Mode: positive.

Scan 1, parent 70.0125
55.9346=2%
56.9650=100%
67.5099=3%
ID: Likely inorganic or metal-containing ion. Eluted at 802 s.

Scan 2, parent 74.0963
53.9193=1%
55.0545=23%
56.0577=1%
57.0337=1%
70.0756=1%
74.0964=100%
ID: Tentative composition C4H12N+. Eluted at 802 s.

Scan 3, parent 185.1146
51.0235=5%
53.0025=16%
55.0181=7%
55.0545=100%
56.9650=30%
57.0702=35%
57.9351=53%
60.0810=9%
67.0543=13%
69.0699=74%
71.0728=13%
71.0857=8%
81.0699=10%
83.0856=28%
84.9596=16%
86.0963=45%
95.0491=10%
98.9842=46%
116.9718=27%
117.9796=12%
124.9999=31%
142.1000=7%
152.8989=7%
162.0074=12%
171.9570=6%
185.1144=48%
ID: Fragments with one fitting formula: 71.0857 C5H11+, 60.0810 C3H10N+, 57.0702 C4H9+. Eluted at 802 s.

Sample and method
Species: Homo sapiens
Instrument: Q Exactive
Run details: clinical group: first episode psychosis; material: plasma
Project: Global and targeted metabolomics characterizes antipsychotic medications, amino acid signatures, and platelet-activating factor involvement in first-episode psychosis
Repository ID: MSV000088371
